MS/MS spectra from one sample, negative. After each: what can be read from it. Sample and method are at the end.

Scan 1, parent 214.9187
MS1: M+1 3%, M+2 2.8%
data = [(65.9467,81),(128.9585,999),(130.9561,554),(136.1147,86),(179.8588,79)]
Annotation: Likely inorganic or metal-containing ion. (p = 0.65). Retention 6.8 min. Energy setting: 30.

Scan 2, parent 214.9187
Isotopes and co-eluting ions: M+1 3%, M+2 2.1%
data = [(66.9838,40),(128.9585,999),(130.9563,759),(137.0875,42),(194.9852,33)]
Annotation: Likely inorganic or metal-containing ion. (p = 0.65). Retention 6.9 min. Energy setting: 30.

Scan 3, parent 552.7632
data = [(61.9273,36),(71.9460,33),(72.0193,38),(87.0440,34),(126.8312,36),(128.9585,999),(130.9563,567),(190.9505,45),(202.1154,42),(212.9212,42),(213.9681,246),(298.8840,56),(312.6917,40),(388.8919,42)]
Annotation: Likely inorganic or metal-containing ion. (p = 0.80). Retention 6.8 min. Energy setting: 30.

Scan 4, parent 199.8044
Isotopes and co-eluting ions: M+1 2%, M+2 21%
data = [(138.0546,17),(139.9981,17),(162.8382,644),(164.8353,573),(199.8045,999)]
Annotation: Likely inorganic or metal-containing ion. A better scan would help confirm this. (p = 0.78). Retention 6.7 min. Energy setting: 30.

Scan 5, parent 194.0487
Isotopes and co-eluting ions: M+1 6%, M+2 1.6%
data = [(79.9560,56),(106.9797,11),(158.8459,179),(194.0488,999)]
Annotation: Composition C6H12NO4S-; not identified further. A better scan would help confirm this. Retention 6.7 min. Energy setting: 30.

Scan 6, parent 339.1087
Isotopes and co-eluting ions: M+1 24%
data = [(66.0822,43),(71.0125,338,"C3H3O2-"),(93.0889,39),(115.0026,221,"C4H3O4-"),(133.0129,414,"C4H5O5-"),(135.1168,103,"C10H15-"),(179.1070,999,"C11H15O2-"),(213.2116,463),(223.0600,84,"C11H11O5-"),(223.0961,111,"C12H15O4-"),(249.1321,46),(304.2479,56)]
Annotation: Likely formula C16H20O8 ([M-H]-, ion C16H19O8-). (p = 0.84). Retention 6.9 min. Energy setting: 30.

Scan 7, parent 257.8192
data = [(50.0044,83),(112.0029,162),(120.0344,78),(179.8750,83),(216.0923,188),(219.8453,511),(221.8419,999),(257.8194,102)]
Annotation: Likely inorganic or metal-containing ion. A better scan would help confirm this. (p = 0.78). Retention 6.7 min. Energy setting: 30.

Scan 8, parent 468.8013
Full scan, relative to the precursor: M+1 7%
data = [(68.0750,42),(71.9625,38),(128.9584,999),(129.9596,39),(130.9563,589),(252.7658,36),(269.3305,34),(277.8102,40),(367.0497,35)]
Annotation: Likely inorganic or metal-containing ion. (p = 0.65). Retention 6.9 min. Energy setting: 30.

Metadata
Sample origin: Arabidopsis thaliana
Mass spectrometer: Thermo Q Exactive HF hybrid Orbitrap
Method: HILIC amide, negative mode
Material: plant tissue
Data set: Arabidopsis Nit1 knockout metabolomics
